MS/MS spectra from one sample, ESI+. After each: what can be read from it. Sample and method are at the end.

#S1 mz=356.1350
110.0729 | 9 / 120.0858 | 13 / 130.0661 | 10 [C9H8N+] / 131.0713 | 6 [C6H11O3+] / 132.0812 | 100 [C9H10N+] / 133.0513 | 15 [C6H5N4+] / 133.0811 | 8 / 138.0603 | 6 / 144.1063 | 8 / 161.0401 | 9 / 178.0864 | 22 [C10H12NO2+] / 185.1009 | 6 / 272.9230 | 5 / 330.1889 | 5
Assignment: Likely O=[N+]([O-])c1ccc(NN=C2CCCCC2c2ccccn2)c([N+](=O)[O-])c1 (C17H17N5O4, [M+H]+). (p = 0.71). Eluted at 70 s.
Candidates for C17H17N5O4 [M+H]+, with the chance of each: 0.71 O=[N+]([O-])c1ccc(NN=C2CCCCC2c2ccccn2)c([N+](=O)[O-])c1; 0.29 none of these

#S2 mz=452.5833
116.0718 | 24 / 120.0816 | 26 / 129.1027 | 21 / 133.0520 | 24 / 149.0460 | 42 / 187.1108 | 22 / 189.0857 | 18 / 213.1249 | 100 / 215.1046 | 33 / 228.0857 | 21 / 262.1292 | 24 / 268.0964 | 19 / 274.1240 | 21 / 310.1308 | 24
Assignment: Low-mass fragments fit 120.0816 C8H10N+, 116.0718 C5H10NO2+. Often a marker: 120.0816 (phenylalanine immonium); isomers are possible. No formula scored well. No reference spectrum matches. Eluted at 182 s.

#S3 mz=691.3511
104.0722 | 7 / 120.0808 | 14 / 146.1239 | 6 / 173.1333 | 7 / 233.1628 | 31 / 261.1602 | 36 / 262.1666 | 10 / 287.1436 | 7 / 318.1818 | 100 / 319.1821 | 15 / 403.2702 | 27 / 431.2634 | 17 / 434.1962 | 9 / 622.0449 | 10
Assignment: Low-mass fragments fit 173.1333 C13H17+, 120.0808 C8H10N+. No formula scored well. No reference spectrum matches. Eluted at 203 s.

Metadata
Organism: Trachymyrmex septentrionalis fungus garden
MS platform: maXis
Method: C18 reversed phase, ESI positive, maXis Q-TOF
Extract: dichloromethane:methanol 2:1
Material: fungus garden
Project: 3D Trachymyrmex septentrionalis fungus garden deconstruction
